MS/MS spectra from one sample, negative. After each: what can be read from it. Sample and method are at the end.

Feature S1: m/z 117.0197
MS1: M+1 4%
**VERY STRONG (>60%)** 73.030 [C3H5O2- (loss of CO2)]
**MEDIUM (5-25%)** 65.335 80.198
Call: Composition C4H5O4-; not identified further. This scan alone may not settle the call. RT 45.2 min. Collision energy 37.

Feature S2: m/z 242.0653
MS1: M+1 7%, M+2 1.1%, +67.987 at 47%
**VERY STRONG (>60%)** 102.056 [C4H8NO2-]
**STRONG (25-60%)** 174.077 [C7H12NO4- (loss of CHNaO2)]
**MEDIUM (5-25%)** 99.394
Call: Likely formula C7H13NO4 ([M-H+HCOONa]-, ion C8H13NNaO6-). Class: Carboxylic acids and derivatives. This ion alone may not settle the call. RT 45.6 min. Collision energy 37.

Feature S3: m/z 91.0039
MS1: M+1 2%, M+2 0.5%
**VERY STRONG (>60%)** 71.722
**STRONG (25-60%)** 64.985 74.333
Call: Best ion formula, uncertain: C2H3O4-. This ion alone may not settle the call. Some main peaks are unassigned, so the spectrum may be mixed. RT 45.3 min. Collision energy 37.

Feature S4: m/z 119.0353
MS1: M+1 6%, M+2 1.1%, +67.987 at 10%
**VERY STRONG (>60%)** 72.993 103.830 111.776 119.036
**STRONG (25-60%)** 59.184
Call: Composition C4H7O4-; not identified further. This scan alone may not settle the call. RT 45.3 min. Collision energy 37.

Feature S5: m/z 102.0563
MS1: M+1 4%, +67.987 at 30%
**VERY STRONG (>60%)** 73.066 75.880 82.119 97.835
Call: Composition C4H8NO2-; not identified further. Some main peaks are unassigned, so the spectrum may be mixed. RT 45.2 min. Collision energy 37.

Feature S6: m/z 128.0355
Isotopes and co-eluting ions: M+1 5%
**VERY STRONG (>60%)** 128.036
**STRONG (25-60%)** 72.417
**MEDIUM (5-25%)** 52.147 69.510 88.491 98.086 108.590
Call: Best ion formula, uncertain: C5H6NO3-. This scan alone may not settle the call. RT 45.2 min. Collision energy 37.

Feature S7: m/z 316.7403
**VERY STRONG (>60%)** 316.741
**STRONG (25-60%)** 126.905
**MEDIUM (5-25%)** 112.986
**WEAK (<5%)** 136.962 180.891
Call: Likely inorganic or metal-containing ion. RT 45.9 min. Collision energy 37.

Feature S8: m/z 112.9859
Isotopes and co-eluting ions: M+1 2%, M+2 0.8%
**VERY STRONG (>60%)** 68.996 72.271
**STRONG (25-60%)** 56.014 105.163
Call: Composition C2F3O2-; not identified further. This scan alone may not settle the call. Some main peaks are unassigned, so the spectrum may be mixed. RT 45.4 min. Collision energy 37.

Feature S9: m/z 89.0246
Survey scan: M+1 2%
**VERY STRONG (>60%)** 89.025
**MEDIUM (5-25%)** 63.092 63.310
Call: Composition C3H5O3-; not identified further. This scan alone may not settle the call. RT 46.0 min. Collision energy 37.

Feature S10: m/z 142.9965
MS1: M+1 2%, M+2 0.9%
**VERY STRONG (>60%)** 75.009 [C2H3O3- (loss of CHNaO2)]
**MEDIUM (5-25%)** 50.110 56.767 70.799 70.803 74.684 91.861
Call: Best ion formula, uncertain: C3H4NaO5-. This ion alone may not settle the call. RT 45.1 min. Collision energy 37.

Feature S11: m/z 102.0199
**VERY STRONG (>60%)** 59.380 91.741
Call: Best ion formula, uncertain: C3H4NO3-. This scan alone may not settle the call. Some main peaks are unassigned, so the spectrum may be mixed. The spectrum may be mixed. RT 45.1 min. Collision energy 37.

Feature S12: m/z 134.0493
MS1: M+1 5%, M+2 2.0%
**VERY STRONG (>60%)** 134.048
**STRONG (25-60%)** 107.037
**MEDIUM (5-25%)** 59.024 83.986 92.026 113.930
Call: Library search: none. Formula: undetermined. RT 44.9 min. Collision energy 37.

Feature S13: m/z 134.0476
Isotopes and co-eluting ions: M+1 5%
**VERY STRONG (>60%)** 134.048 [precursor]
**STRONG (25-60%)** 107.037 [C4H3N4- (loss of HCN)]
**MEDIUM (5-25%)** 55.411 72.272 92.026 [C4H2N3- (loss of CH2N2)] 128.200
Call: Best structure, with high confidence: Adenine, Nc1nc[nH]c2ncnc1-2 (C5H5N5, [M-H]-). RT 45.8 min. Collision energy 37.
Candidates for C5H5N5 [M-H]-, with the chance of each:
- Adenine, Nc1nc[nH]c2ncnc1-2, p=0.95
- none of these, p=0.05

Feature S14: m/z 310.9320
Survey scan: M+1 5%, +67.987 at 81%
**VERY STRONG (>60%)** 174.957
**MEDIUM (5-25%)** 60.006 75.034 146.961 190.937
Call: Likely inorganic or metal-containing ion. RT 45.6 min. Collision energy 37.

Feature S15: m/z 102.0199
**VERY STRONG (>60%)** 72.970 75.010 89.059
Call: Likely formula C3H5NO3 ([M-H]-, ion C3H4NO3-). Some main peaks are unassigned, so the spectrum may be mixed. The spectrum may be mixed. RT 45.9 min. Collision energy 37.

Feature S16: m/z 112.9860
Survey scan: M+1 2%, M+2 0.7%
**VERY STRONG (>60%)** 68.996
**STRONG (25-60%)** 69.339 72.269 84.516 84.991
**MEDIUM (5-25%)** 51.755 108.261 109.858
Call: Likely formula C2HF3O2 ([M-H]-, ion C2F3O2-). Some main peaks are unassigned, so the spectrum may be mixed. RT 45.8 min. Collision energy 37.

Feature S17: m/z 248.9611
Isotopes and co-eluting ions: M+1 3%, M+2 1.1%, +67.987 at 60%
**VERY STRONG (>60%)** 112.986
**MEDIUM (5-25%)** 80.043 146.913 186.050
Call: Likely inorganic or metal-containing ion. RT 45.6 min. Collision energy 37.

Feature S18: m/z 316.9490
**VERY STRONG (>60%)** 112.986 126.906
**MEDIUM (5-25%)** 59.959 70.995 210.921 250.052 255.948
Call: Likely inorganic or metal-containing ion. The spectrum may be mixed. RT 45.3 min. Collision energy 37.

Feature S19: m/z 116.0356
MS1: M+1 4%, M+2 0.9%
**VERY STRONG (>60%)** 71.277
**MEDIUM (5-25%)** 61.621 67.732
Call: Composition C4H6NO3-; not identified further. This scan alone may not settle the call. Some main peaks are unassigned, so the spectrum may be mixed. RT 45.3 min. Collision energy 37.

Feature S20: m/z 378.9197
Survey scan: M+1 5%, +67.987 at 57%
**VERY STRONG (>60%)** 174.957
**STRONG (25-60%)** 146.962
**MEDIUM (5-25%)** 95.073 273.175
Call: Likely inorganic or metal-containing ion. RT 45.9 min. Collision energy 37.

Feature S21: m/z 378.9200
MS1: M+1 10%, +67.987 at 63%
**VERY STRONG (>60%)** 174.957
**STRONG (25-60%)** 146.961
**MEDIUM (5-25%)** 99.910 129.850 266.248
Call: Likely inorganic or metal-containing ion. RT 45.5 min. Collision energy 37.

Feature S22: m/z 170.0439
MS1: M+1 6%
**VERY STRONG (>60%)** 102.056 [C4H8NO2- (loss of CHNaO2)]
**MEDIUM (5-25%)** 55.641 61.030 [C2H5O2-] 70.491 72.660 77.767 102.623 163.698
Call: Composition C5H9NNaO4-; not identified further. This ion alone may not settle the call. RT 45.2 min. Collision energy 37.

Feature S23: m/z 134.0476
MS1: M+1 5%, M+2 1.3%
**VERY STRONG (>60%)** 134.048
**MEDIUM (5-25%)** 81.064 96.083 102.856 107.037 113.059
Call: [M-H]- of C5H5N5; best candidate, uncertain: Adenine, Nc1nc[nH]c2ncnc1-2. RT 45.4 min. Collision energy 37.

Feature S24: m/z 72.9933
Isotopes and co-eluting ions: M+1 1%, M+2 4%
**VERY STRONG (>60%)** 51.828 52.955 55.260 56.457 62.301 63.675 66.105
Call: Best ion formula, uncertain: C2HO3-. May be an in-source fragment. Some main peaks are unassigned, so the spectrum may be mixed. RT 45.2 min. Collision energy 37.

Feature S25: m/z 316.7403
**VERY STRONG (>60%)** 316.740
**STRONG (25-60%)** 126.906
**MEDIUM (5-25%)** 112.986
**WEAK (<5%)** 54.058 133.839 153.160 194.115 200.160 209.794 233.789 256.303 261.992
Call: Likely inorganic or metal-containing ion. RT 45.1 min. Collision energy 37.

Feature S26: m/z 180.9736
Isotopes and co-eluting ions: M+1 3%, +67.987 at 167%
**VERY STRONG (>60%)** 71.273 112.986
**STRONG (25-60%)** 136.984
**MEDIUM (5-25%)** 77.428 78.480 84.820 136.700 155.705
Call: Best ion formula, uncertain: C3HF3NaO4-. This ion alone may not settle the call. Some main peaks are unassigned, so the spectrum may be mixed. RT 45.2 min. Collision energy 37.

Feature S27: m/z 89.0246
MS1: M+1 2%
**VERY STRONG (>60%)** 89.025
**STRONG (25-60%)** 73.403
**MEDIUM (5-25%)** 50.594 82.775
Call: Composition C3H5O3-; not identified further. This scan alone may not settle the call. RT 45.6 min. Collision energy 37.

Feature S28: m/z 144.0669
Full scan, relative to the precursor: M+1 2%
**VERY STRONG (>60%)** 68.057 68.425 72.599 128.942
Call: Composition C6H10NO3-; not identified further. This scan alone may not settle the call. Some main peaks are unassigned, so the spectrum may be mixed. RT 45.2 min. Collision energy 37.

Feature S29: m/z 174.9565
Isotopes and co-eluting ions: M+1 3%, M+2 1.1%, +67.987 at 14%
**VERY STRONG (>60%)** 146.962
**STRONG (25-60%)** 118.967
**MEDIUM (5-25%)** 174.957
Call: Likely inorganic or metal-containing ion. RT 45.2 min. Collision energy 37.

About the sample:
Organism: Mus musculus
MS platform: Thermo Q Exactive Plus Orbitrap
Study design: Primary hepatocytes from GLS2 knockout and wild-type mice were compared after a glutamine-free period and 60 min of glutamine resupply. The aim was to find metabolite features altered by GLS2 loss and to test a retention time prediction model for identifying them.
Treatment: 5 mM glutamine resupply after glutamine-free medium
Genotype: wild type
Time: 60 min after glutamine
Material: primary hepatocytes
Sample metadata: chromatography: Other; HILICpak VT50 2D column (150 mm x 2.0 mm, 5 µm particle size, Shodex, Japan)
Data set: GLS2KO vs WT mouse hepatocytes
Repository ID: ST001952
